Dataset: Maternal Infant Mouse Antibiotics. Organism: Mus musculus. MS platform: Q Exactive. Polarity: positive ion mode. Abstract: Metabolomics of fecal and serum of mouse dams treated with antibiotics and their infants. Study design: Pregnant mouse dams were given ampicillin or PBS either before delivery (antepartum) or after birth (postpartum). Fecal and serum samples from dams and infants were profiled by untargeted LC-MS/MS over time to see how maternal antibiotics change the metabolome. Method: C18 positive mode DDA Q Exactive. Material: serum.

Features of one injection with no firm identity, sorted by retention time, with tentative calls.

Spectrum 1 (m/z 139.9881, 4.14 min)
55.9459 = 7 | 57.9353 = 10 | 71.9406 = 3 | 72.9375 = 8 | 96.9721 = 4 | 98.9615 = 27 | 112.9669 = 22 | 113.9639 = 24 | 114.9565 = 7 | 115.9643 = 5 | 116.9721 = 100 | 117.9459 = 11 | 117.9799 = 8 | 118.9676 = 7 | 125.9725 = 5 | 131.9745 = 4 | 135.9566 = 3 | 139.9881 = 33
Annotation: Reads as inorganic or metal-containing ion. Estimated probability 0.80.

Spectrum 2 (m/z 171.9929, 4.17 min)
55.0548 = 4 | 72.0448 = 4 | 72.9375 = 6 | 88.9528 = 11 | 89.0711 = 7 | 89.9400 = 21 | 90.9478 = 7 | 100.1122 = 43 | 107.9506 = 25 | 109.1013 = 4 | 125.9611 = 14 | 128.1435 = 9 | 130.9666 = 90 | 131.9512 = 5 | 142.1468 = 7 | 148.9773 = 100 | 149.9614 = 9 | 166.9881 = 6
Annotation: Reads as inorganic or metal-containing ion. Estimated probability 0.80.

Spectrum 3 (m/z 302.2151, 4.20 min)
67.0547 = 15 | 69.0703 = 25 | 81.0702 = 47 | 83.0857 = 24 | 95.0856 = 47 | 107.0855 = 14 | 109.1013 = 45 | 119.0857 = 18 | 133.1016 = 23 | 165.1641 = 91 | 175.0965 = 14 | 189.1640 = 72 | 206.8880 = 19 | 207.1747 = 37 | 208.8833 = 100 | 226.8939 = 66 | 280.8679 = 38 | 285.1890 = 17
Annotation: Tentative composition C16H32NO2S+. Estimated probability 0.81.
Peak formulas, by exact mass: 285.1890 = C16H29O2S+ loss of NH3; 207.1747 = C14H23O+ loss of C2H9NOS; 189.1640 = C14H21+ loss of C2H11NO2S; 165.1641 = C12H21+ loss of C4H11NO2S; 133.1016 = C10H13+ loss of C6H19NO2S; 119.0857 = C9H11+ loss of C7H21NO2S; 109.1013 = C8H13+ loss of C8H19NO2S; 107.0855 = C8H11+ loss of C8H21NO2S; 95.0856 = C7H11+; 83.0857 = C6H11+; 81.0702 = C6H9+; 69.0703 = C5H9+; 67.0547 = C5H7+

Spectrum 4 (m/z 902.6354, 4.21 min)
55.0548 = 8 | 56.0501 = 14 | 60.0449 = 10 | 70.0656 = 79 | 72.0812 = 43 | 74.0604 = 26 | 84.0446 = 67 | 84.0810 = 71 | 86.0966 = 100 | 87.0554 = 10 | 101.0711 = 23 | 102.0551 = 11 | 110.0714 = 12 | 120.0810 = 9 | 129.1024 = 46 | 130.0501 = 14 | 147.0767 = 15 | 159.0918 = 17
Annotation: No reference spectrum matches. Formula: undetermined. Fragments with one fitting formula: 159.0918 C10H11N2+, 147.0767 C5H11N2O3+, 130.0501 C5H8NO3+, 129.1024 C6H13N2O+, 120.0810 C8H10N+, 110.0714 C5H8N3+, 102.0551 C4H8NO2+, 101.0711 C4H9N2O+, 87.0554 C3H7N2O+, 86.0966 C5H12N+, 84.0810 C5H10N+, 84.0446 C4H6NO+, 74.0604 C3H8NO+, 72.0812 C4H10N+, 70.0656 C4H8N+, 60.0449 C2H6NO+, 56.0501 C3H6N+, 55.0548 C4H7+.

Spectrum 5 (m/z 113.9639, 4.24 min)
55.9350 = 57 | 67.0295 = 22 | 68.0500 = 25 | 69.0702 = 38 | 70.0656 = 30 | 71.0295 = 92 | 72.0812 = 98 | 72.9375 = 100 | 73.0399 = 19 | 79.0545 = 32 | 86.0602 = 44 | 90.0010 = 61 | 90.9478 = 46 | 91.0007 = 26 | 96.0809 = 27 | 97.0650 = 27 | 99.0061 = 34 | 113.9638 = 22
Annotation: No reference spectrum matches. Formula: undetermined.

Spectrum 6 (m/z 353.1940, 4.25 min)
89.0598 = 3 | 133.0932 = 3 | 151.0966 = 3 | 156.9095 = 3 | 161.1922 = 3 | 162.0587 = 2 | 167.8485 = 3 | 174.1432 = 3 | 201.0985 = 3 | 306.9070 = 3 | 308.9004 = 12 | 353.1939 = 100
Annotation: The ion is C17H30NaO6+. This ion alone may not settle the call.

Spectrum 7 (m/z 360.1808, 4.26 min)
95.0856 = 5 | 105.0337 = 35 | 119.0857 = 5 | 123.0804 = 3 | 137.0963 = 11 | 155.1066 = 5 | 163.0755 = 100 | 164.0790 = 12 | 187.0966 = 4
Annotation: Tentatively Di(propylene glycol) dibenzoate, CC(COCC(C)OC(=O)c1ccccc1)OC(=O)c1ccccc1 (C20H22O5, [M+NH4]+). Likely class: Benzene and substituted derivatives. Estimated probability 0.61.
Peak formulas, by exact mass: 187.0966 = C9H15O4+ loss of C11H11NO; 163.0755 = C10H11O2+ loss of C10H15NO3; 155.1066 = C9H15O2+; 137.0963 = C9H13O+; 119.0857 = C9H11+; 105.0337 = C7H5O+; 95.0856 = C7H11+
Structure candidates for C20H22O5 [M+NH4]+, most likely first: 0.61 Di(propylene glycol) dibenzoate, CC(COCC(C)OC(=O)c1ccccc1)OC(=O)c1ccccc1; 0.14 2-(2-benzoyloxypropoxy)propyl benzoate, CC(COC(=O)c1ccccc1)OCC(C)OC(=O)c1ccccc1; 0.06 2-(1-benzoyloxypropan-2-yloxy)propyl benzoate, CC(COC(=O)c1ccccc1)OC(C)COC(=O)c1ccccc1; 0.04 3-(3-benzoyloxypropoxy)propyl benzoate, O=C(OCCCOCCCOC(=O)c1ccccc1)c1ccccc1; 0.15 other

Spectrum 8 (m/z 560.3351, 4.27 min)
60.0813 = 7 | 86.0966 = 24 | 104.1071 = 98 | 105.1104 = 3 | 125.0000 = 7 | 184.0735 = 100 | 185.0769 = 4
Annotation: Likely formula C28H50NO8P ([M+H]+, ion C28H51NO8P+). Likely class: Glycerophospholipids. Estimated probability 0.98.
Peak formulas, by exact mass: 184.0735 = C5H15NO4P+; 125.0000 = C2H6O4P+; 104.1071 = C5H14NO+; 86.0966 = C5H12N+; 60.0813 = C3H10N+

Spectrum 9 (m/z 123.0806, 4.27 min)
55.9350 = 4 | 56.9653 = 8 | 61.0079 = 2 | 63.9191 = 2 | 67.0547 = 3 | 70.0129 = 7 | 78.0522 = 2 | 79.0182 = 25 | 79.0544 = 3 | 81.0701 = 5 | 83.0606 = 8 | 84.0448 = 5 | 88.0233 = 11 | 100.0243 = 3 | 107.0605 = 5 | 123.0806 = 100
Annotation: Likely formula C8H10O ([M+H]+, ion C8H11O+).

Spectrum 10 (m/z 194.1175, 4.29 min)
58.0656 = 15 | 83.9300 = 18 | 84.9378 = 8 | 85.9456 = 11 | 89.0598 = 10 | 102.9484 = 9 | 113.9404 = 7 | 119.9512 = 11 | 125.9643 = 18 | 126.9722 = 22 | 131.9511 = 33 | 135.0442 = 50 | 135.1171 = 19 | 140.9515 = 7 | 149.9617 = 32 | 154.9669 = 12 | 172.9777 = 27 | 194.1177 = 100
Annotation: The ion is C11H16NO2+. A better scan would help confirm this.

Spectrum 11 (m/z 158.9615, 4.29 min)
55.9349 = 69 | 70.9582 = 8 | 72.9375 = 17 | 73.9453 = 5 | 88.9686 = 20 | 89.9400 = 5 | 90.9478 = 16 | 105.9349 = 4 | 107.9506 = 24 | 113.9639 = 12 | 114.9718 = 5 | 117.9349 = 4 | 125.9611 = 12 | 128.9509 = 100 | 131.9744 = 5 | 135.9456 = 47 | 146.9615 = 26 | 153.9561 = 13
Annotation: Reads as inorganic or metal-containing ion. Estimated probability 0.80.

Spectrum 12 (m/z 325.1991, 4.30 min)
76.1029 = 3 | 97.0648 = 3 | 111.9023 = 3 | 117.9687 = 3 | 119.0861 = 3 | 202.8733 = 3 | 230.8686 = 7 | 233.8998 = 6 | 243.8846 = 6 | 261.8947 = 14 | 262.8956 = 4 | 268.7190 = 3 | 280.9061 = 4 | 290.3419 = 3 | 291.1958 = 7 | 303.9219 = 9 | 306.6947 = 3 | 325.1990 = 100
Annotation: The ion is C16H30NaO5+. This ion alone may not settle the call.

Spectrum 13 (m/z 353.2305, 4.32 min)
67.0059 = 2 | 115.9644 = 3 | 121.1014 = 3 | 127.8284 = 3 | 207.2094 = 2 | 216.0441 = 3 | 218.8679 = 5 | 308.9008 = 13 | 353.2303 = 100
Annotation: Tentative composition C18H34NaO5+. A better scan would help confirm this.

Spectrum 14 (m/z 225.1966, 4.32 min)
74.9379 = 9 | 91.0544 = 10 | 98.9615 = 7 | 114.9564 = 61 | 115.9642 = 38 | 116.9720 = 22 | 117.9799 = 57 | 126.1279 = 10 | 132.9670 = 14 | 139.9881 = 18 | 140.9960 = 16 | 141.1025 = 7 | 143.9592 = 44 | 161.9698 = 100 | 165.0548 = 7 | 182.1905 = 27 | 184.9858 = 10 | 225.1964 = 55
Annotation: The ion is C13H25N2O+. A better scan would help confirm this. Much of the strong signal is not assigned to this ion.

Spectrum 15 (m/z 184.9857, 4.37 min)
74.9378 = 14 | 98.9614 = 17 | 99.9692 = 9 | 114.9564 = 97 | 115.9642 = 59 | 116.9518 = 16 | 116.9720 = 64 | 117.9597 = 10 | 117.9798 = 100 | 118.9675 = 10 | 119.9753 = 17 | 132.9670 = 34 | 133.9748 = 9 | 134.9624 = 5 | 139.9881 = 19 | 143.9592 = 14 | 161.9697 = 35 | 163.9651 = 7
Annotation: Reads as inorganic or metal-containing ion. Estimated probability 0.80.

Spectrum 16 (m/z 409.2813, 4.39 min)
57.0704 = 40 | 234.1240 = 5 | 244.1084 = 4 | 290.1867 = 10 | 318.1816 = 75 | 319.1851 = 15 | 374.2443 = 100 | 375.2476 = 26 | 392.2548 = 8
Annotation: Likely formula C21H33N3O4 ([M+NH4]+, ion C21H37N4O4+). Estimated probability 0.84.
Peak formulas, by exact mass: 392.2548 = C21H34N3O4+ loss of NH3; 374.2443 = C21H32N3O3+ loss of H2O + NH3; 290.1867 = C16H24N3O2+ loss of C5H13NO2; 234.1240 = C12H16N3O2+ loss of C9H21NO2; 57.0704 = C4H9+
Structure candidates for C21H33N3O4 [M+NH4]+, most likely first: 0.19 CC(C)(C)C(=O)Nc1cc(NC(=O)C(C)(C)C)c(O)c(NC(=O)C(C)(C)C)c1 (in silico); 0.81 other

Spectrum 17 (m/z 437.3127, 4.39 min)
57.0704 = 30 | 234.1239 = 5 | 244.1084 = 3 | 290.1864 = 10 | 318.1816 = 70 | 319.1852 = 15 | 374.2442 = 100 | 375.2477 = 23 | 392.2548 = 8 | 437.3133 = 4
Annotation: The ion is C23H41N4O4+. A better scan would help confirm this. Estimated probability 0.91.
Peak formulas, by exact mass: 437.3133 = C23H41N4O4+ (precursor); 392.2548 = C21H34N3O4+ loss of C2H7N; 374.2442 = C21H32N3O3+ loss of C2H9NO; 290.1864 = C16H24N3O2+ loss of C7H17NO2; 234.1239 = C12H16N3O2+; 57.0704 = C4H9+

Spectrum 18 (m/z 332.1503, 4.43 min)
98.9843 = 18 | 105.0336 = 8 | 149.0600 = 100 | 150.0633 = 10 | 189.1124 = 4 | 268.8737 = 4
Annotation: [M+NH4]+ of C18H18O5; probably Diethylene glycol dibenzoate, O=C(OCCOCCOC(=O)c1ccccc1)c1ccccc1 or a near isomer. Likely class: Benzene and substituted derivatives. Estimated probability 0.87.
Peak formulas, by exact mass: 149.0600 = C9H9O2+ loss of C9H13NO3; 105.0336 = C7H5O+
Structure candidates for C18H18O5 [M+NH4]+, most likely first: 0.47 Diethylene glycol dibenzoate, O=C(OCCOCCOC(=O)c1ccccc1)c1ccccc1; 0.53 other

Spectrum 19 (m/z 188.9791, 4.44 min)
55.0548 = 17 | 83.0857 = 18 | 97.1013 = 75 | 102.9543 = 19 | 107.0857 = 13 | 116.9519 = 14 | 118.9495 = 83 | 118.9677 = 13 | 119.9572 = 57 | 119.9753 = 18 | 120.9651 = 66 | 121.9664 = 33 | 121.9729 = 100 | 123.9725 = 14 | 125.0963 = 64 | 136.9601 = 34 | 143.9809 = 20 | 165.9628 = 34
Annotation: Reads as inorganic or metal-containing ion. Estimated probability 0.65.

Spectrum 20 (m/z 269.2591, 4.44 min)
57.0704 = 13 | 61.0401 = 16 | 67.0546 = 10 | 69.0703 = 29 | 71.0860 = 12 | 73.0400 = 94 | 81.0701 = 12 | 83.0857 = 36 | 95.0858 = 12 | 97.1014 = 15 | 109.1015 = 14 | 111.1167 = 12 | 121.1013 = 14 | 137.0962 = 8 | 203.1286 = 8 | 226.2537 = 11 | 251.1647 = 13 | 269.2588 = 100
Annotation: Likely formula C16H32N2O ([M+H]+, ion C16H33N2O+). Estimated probability 0.78.
Peak formulas, by exact mass: 269.2588 = C16H33N2O+ (precursor); 226.2537 = C15H32N+ loss of HNCO; 137.0962 = C9H13O+ loss of C7H20N2; 121.1013 = C9H13+ loss of C7H20N2O; 111.1167 = C8H15+ loss of C8H18N2O; 109.1015 = C8H13+ loss of C8H20N2O; 97.1014 = C7H13+ loss of C9H20N2O; 95.0858 = C7H11+ loss of C9H22N2O; 83.0857 = C6H11+ loss of C10H22N2O; 81.0701 = C6H9+ loss of C10H24N2O; 73.0400 = C2H5N2O+ loss of C14H28; 71.0860 = C5H11+ loss of C11H22N2O; 69.0703 = C5H9+; 67.0546 = C5H7+; 57.0704 = C4H9+

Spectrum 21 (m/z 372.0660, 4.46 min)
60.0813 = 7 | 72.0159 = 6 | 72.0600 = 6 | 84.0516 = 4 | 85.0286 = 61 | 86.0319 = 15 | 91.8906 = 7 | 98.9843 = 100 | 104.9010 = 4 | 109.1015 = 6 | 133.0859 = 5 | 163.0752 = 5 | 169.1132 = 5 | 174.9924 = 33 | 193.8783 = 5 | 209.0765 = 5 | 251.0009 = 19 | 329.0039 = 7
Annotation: Reads as inorganic or metal-containing ion. A better scan would help confirm this. Estimated probability 0.78.

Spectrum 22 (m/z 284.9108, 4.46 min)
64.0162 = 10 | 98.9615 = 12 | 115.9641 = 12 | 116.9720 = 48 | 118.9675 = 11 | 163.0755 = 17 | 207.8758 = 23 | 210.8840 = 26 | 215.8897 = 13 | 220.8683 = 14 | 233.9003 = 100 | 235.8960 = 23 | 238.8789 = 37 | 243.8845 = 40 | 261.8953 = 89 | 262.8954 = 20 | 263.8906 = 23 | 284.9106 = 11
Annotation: Reads as inorganic or metal-containing ion. Estimated probability 0.80.

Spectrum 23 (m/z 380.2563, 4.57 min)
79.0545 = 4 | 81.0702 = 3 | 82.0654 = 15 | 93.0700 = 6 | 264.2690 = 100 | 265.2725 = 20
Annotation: Likely the lipid SPBP 18:1;O2 (C18H38NO5P, [M+H]+). Much of the strong signal is not assigned to this ion.

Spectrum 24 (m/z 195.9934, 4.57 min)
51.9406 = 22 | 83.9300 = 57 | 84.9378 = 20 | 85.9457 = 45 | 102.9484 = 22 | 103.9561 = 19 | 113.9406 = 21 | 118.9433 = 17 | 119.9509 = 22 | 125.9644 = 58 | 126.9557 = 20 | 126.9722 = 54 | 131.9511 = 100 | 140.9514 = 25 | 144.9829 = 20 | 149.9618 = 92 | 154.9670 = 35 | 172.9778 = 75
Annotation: Reads as inorganic or metal-containing ion. Estimated probability 0.80.

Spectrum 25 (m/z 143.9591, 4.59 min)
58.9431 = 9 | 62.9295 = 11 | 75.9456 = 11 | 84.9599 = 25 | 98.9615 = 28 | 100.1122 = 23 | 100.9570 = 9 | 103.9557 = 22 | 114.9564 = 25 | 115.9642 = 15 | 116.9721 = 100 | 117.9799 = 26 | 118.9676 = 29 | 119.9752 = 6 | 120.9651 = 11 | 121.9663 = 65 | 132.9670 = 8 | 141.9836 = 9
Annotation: Reads as inorganic or metal-containing ion. Estimated probability 0.80.
